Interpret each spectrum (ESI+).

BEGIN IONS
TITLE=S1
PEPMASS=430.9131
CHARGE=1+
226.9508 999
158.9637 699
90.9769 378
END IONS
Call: Likely inorganic or metal-containing ion. (p = 0.80). RT = 1280 s Collision energy 25.

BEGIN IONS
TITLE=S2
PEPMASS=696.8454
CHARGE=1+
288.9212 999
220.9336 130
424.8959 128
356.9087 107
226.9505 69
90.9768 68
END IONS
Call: Likely inorganic or metal-containing ion. (p = 0.80). RT = 1282 s Collision energy 25.

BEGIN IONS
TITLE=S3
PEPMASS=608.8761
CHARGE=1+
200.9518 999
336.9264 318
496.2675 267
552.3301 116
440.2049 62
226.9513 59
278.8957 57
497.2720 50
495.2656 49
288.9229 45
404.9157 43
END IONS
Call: Likely salt cluster ion: C7H9N2O18Na7K+. (p = 0.63). RT = 1283 s Collision energy 25.

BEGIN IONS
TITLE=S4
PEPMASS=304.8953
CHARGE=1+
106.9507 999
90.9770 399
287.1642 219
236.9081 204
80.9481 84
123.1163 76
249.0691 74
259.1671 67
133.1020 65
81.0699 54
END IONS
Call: Likely inorganic or metal-containing ion. (p = 0.80). RT = 1283 s Collision energy 25.

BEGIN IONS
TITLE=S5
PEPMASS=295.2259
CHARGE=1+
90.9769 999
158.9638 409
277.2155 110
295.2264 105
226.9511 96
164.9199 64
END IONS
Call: Likely formula C18H30O3 ([M+H]+, ion C18H31O3+). Much of the strong signal is not assigned to this ion. RT = 1285 s Collision energy 25.

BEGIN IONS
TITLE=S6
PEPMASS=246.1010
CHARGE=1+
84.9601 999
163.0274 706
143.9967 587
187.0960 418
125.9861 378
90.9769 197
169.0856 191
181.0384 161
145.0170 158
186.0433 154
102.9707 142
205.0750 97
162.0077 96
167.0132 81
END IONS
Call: Likely calcium adduct ion: CaC9H20NO4+. A better scan would help confirm this. (p = 0.84). RT = 1288 s Collision energy 25.

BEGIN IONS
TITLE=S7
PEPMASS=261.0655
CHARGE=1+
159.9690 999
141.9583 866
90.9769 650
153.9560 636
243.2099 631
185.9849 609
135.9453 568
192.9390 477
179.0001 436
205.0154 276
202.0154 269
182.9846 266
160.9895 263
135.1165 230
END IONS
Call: Likely iron adduct ion: FeC9H19NO4+. (p = 0.81). RT = 1290 s Collision energy 25.

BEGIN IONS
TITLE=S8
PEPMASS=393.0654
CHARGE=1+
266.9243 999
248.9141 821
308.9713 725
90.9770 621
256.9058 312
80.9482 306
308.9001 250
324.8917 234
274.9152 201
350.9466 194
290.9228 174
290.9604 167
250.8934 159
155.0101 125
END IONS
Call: Likely inorganic or metal-containing ion. (p = 0.80). RT = 1291 s Collision energy 25.

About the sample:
Source: Homo sapiens
Mass spectrometer: ABI Sciex 6600 TripleTOF
This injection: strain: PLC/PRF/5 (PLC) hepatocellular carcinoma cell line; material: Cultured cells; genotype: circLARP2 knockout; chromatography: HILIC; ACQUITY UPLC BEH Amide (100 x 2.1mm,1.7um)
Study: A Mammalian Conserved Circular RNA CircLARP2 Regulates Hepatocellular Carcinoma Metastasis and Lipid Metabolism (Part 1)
